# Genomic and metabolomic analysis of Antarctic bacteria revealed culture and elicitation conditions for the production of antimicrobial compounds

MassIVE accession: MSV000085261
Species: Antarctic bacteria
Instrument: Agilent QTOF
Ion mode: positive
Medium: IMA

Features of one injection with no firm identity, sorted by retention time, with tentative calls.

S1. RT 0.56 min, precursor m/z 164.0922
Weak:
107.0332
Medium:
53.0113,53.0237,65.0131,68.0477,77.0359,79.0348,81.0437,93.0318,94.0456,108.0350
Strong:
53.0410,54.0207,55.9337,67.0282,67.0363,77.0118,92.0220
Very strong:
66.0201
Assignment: C7H10N5+; most likely C7H9N5 as [M+H]+. No structure assigned.
Peak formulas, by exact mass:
65.0131 C3HN2+ loss of C4H9N3
67.0282 C3H3N2+ loss of C4H7N3
68.0477 C4H6N+ loss of C3H4N4
77.0118 C4HN2+ loss of C3H9N3
81.0437 C4H5N2+ loss of C3H5N3
Possible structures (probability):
6-dimethylaminopurine, CN(C)c1ncnc2nc[nH]c12 as [M+H]+ 39%
3,9-dimethyladenine, Cn1cnc2c(N)nc[n+](C)c21 as [M]+ 8%
1,3-dimethyl-7H-purin-3-ium-6-imine, Cn1c[n+](C)c2nc[nH]c2c1=N as [M]+ 7%
something else 46%

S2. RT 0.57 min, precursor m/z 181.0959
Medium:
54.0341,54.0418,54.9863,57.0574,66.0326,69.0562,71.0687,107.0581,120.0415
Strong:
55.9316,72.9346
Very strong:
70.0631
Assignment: Tentative composition C9H13N2O2+. Much of the strong signal is not assigned to this ion.

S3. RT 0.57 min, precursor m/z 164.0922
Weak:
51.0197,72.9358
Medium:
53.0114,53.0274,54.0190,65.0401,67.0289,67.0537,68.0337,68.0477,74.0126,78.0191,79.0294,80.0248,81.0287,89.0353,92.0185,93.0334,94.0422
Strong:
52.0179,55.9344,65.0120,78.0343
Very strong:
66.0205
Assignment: [M+H]+ of C7H9N5; best candidate, uncertain: 6-dimethylaminopurine, CN(C)c1ncnc2nc[nH]c12.
Peak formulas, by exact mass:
52.0179 C3H2N+ loss of C4H8N4
65.0120 C3HN2+ loss of C4H9N3
67.0289 C3H3N2+ loss of C4H7N3
68.0477 C4H6N+ loss of C3H4N4
78.0343 C5H4N+ loss of C2H6N4
79.0294 C4H3N2+ loss of C3H7N3
80.0248 C3H2N3+ loss of C4H8N2
Possible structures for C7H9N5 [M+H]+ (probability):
6-dimethylaminopurine, CN(C)c1ncnc2nc[nH]c12 65%
something else 35%

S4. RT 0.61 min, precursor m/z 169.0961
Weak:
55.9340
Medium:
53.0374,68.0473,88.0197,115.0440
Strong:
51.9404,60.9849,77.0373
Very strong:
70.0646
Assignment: Tentative composition C8H13N2O2+.
Peak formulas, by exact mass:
53.0374 C4H5+ loss of C4H8N2O2
70.0646 C4H8N+ loss of C4H5NO2
77.0373 C6H5+ loss of C2H8N2O2

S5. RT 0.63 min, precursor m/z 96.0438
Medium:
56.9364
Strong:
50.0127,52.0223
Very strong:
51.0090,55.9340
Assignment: Composition C5H6NO+; not identified further. A better scan would help confirm this. Much of the strong signal is not assigned to this ion.

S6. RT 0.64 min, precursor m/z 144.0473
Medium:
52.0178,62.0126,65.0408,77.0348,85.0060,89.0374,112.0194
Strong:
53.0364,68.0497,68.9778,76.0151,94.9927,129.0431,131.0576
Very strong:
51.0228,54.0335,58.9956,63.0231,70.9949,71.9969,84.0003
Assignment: C6H10NOS+; most likely C6H9NOS as [M+H]+. No structure assigned.
Peak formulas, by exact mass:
51.0228 C4H3+ loss of C2H7NOS
52.0178 C3H2N+ loss of C3H8OS
54.0335 C3H4N+ loss of C3H6OS
58.9956 C2H3S+ loss of C4H7NO
63.0231 C5H3+ loss of CH7NOS
68.0497 C4H6N+ loss of C2H4OS
68.9778 C3HS+ loss of C3H9NO
70.9949 C3H3S+ loss of C3H7NO

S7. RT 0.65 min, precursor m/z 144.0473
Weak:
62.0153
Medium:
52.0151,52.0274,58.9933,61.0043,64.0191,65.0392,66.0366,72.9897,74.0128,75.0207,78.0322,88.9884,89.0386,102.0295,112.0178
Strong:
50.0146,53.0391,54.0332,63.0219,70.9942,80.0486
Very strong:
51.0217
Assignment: C6H10NOS+; most likely C6H9NOS as [M+H]+. No structure assigned.
Peak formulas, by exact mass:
51.0217 C4H3+ loss of C2H7NOS
53.0391 C4H5+ loss of C2H5NOS
54.0332 C3H4N+ loss of C3H6OS
58.9933 C2H3S+ loss of C4H7NO
63.0219 C5H3+ loss of CH7NOS
64.0191 C4H2N+ loss of C2H8OS
65.0392 C5H5+ loss of CH5NOS
70.9942 C3H3S+ loss of C3H7NO
78.0322 C5H4N+ loss of CH6OS
80.0486 C5H6N+ loss of CH4OS
Possible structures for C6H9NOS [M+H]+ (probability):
Raphanusamide, COC=C1CCNC1=S 7%
5-(methoxymethyl)thiophen-2-amine, COCc1ccc(N)s1 4%
something else 89%

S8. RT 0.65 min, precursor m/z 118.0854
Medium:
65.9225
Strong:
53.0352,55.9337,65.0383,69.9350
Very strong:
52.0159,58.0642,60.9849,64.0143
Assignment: Tentative composition C5H12NO2+. Much of the strong signal is not assigned to this ion.

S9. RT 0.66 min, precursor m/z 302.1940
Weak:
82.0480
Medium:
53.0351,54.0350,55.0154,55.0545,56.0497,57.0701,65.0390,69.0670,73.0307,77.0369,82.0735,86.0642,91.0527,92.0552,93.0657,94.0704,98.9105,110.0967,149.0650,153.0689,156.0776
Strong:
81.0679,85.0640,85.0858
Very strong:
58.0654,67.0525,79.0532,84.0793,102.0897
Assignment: C15H28NO5+; most likely C15H27NO5 as [M+H]+. No structure assigned.
Peak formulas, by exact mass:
54.0350 C3H4N+
55.0545 C4H7+
56.0497 C3H6N+
57.0701 C4H9+
58.0654 C3H8N+
65.0390 C5H5+
67.0525 C5H7+
77.0369 C6H5+
79.0532 C6H7+
84.0793 C5H10N+
85.0640 C5H9O+
91.0527 C7H7+
102.0897 C5H12NO+
110.0967 C7H12N+ loss of C8H16O5
153.0689 C12H9+ loss of C3H19NO5
Possible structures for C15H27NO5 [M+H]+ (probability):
CC1(C)CC(OC(=O)CCC(=O)O)CC(C)(C)N1CCO 11%
CC1(C)CC(O)CC(C)(C)N1CCOC(=O)CCC(=O)O 4%
something else 85%

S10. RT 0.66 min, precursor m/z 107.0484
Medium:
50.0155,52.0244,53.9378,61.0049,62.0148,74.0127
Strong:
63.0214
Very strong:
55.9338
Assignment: Tentative composition C7H7O+. A better scan would help confirm this. Much of the strong signal is not assigned to this ion.

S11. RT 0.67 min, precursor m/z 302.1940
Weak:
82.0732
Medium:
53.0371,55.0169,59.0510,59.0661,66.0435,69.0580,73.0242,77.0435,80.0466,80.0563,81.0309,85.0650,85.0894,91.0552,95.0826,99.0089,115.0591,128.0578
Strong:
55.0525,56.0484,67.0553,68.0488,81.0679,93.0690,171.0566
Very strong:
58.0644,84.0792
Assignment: C15H28NO5+; most likely C15H27NO5 as [M+H]+. No structure assigned.
Peak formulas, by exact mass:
53.0371 C4H5+
55.0169 C3H3O+
55.0525 C4H7+
56.0484 C3H6N+
58.0644 C3H8N+
67.0553 C5H7+
68.0488 C4H6N+
84.0792 C5H10N+
85.0650 C5H9O+
91.0552 C7H7+
93.0690 C7H9+
99.0089 C4H3O3+
Possible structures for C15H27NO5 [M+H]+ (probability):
CC1(C)CC(OC(=O)CCC(=O)O)CC(C)(C)N1CCO 11%
CC1(C)CC(O)CC(C)(C)N1CCOC(=O)CCC(=O)O 4%
something else 85%

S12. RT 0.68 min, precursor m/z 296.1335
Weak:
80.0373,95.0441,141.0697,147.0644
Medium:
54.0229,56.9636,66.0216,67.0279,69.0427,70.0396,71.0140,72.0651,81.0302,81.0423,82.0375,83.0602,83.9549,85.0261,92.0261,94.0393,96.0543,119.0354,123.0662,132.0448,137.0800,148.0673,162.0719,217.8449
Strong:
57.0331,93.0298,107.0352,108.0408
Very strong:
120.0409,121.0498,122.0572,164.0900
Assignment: Likely N6,N6-Dimethyladenosine, CN(C)c1ncnc2c1ncn2C1OC(CO)C(O)C1O (C12H17N5O4, [M+H]+).
Peak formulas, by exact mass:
57.0331 C3H5O+
67.0279 C3H3N2+
71.0140 C3H3O2+
83.0602 C4H7N2+
94.0393 C4H4N3+
96.0543 C4H6N3+
107.0352 C4H3N4+ loss of C8H15NO4
119.0354 C5H3N4+ loss of C7H15NO4
132.0448 C8H6NO+ loss of C4H12N4O3
137.0800 C5H13O4+ loss of C7H5N5
Possible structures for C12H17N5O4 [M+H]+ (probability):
N6,N6-Dimethyladenosine, CN(C)c1ncnc2c1ncn2C1OC(CO)C(O)C1O 74%
something else 26%

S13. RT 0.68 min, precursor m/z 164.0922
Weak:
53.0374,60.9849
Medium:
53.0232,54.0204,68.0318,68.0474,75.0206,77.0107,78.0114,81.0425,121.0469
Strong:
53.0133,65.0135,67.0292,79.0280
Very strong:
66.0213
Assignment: Likely 6-dimethylaminopurine, CN(C)c1ncnc2nc[nH]c12 (C7H9N5, [M+H]+).
Peak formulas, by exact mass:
53.0133 C2HN2+ loss of C5H9N3
53.0374 C4H5+ loss of C3H5N5
65.0135 C3HN2+ loss of C4H9N3
67.0292 C3H3N2+ loss of C4H7N3
79.0280 C4H3N2+ loss of C3H7N3
Possible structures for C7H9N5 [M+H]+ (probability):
6-dimethylaminopurine, CN(C)c1ncnc2nc[nH]c12 84%
something else 16%

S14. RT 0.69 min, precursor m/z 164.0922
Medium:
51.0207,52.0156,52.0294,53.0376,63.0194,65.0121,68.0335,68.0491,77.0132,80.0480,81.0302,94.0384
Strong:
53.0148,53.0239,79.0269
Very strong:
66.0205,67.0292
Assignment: Likely 6-dimethylaminopurine, CN(C)c1ncnc2nc[nH]c12 (C7H9N5, [M+H]+).
Peak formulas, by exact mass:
53.0148 C2HN2+ loss of C5H9N3
53.0376 C4H5+ loss of C3H5N5
65.0121 C3HN2+ loss of C4H9N3
67.0292 C3H3N2+ loss of C4H7N3
68.0491 C4H6N+ loss of C3H4N4
77.0132 C4HN2+ loss of C3H9N3
80.0480 C5H6N+ loss of C2H4N4
94.0384 C4H4N3+ loss of C3H6N2
Possible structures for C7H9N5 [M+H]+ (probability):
6-dimethylaminopurine, CN(C)c1ncnc2nc[nH]c12 84%
something else 16%

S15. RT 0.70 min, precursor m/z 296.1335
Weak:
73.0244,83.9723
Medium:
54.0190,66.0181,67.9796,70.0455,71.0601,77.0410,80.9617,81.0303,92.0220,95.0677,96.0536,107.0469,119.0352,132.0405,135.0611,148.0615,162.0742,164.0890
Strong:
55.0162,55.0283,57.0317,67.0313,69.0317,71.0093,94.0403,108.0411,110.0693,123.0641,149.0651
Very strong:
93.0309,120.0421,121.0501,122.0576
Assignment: Likely N6,N6-Dimethyladenosine, CN(C)c1ncnc2c1ncn2C1OC(CO)C(O)C1O (C12H17N5O4, [M+H]+).
Peak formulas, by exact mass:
55.0283 C2H3N2+
71.0601 C3H7N2+
94.0403 C4H4N3+
110.0693 C5H8N3+ loss of C7H10N2O4
119.0352 C5H3N4+ loss of C7H15NO4
123.0641 C4H11O4+ loss of C8H7N5
132.0405 C3H6N3O3+ loss of C9H12N2O
Possible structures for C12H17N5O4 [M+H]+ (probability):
N6,N6-Dimethyladenosine, CN(C)c1ncnc2c1ncn2C1OC(CO)C(O)C1O 75%
something else 25%

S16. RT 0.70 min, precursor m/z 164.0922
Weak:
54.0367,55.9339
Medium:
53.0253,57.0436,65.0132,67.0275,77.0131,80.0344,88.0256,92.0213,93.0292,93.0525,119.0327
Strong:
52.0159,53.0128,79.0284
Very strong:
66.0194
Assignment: Likely 6-dimethylaminopurine, CN(C)c1ncnc2nc[nH]c12 (C7H9N5, [M+H]+).
Peak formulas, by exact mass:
53.0128 C2HN2+ loss of C5H9N3
57.0436 C2H5N2+ loss of C5H5N3
65.0132 C3HN2+ loss of C4H9N3
67.0275 C3H3N2+ loss of C4H7N3
77.0131 C4HN2+ loss of C3H9N3
79.0284 C4H3N2+ loss of C3H7N3
Possible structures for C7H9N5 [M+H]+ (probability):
6-dimethylaminopurine, CN(C)c1ncnc2nc[nH]c12 85%
something else 15%
